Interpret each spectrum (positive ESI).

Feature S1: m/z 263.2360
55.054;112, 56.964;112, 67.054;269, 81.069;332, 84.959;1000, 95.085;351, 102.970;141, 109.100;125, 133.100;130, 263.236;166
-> Ion formula C18H31O+; adduct and structure open. It comes off at 8.2 min.
Peaks:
- 55.054 C4H7+
- 67.054 C5H7+
- 81.069 C6H9+
- 95.085 C7H11+
- 109.100 C8H13+
- 133.100 C10H13+
- 263.236 precursor

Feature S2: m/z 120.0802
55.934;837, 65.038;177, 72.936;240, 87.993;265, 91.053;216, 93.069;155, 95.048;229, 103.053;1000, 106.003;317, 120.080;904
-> Ion formula C8H10N+; adduct and structure open. It comes off at 8.2 min.

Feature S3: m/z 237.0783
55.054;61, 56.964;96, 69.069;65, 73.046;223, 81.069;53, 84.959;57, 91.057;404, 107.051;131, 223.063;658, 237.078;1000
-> Reads as siloxane background ion. It comes off at 8.2 min.

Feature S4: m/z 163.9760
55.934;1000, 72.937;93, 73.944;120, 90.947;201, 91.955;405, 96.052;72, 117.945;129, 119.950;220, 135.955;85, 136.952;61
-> Reads as inorganic or metal-containing ion. It comes off at 8.1 min.

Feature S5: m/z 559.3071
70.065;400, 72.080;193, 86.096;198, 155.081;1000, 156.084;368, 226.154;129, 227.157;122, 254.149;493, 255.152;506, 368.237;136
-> Likely formula C24H42N6O9 ([M+H]+, ion C24H43N6O9+). Class: Polypeptides. A better scan would help confirm this. It comes off at 8.2 min.
Peaks:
- 70.065 C4H8N+
- 72.080 C4H10N+
- 86.096 C5H12N+
- 155.081 C7H11N2O2+
- 254.149 C14H22O4+•
- 255.152 C9H23N2O6+
Ranked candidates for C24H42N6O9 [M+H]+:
- CC(C)CC(NC(=O)C(NC(=O)CNC(=O)C1CCCN1)C(C)C)C(=O)NC(CO)C(=O)NC(CO)C(=O)O 0.21
- CCC(C)C(NC(=O)C(NC(=O)CNC(=O)C1CCCN1)C(C)C)C(=O)NC(CO)C(=O)NC(CO)C(=O)O (in silico) 0.03
- not listed 0.76

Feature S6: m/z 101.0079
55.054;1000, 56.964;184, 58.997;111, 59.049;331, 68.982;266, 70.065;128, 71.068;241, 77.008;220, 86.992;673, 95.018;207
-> Probably not a sample metabolite as such: magnesium adduct ion, MgC2H5O3+. A better scan would help confirm this. It comes off at 8.1 min.

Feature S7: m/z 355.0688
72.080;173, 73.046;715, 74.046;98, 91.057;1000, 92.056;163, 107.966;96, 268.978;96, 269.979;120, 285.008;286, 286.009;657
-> Reads as metal adduct ion. A better scan would help confirm this. It comes off at 8.2 min.

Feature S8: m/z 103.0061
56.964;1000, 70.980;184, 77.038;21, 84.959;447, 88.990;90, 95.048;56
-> Reads as inorganic or metal-containing ion. It comes off at 8.1 min.

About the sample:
Sample origin: Homo sapiens
MS platform: Orbitrap Fusion Lumos
Preparation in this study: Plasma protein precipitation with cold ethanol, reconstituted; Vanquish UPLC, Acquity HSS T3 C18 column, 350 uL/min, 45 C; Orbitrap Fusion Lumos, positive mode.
Sample: extract: cold ethanol protein precipitation; group: suite 3 material B; method: C18 HSS T3, positive mode; material: plasma (NIST RM 8231 suite)
Data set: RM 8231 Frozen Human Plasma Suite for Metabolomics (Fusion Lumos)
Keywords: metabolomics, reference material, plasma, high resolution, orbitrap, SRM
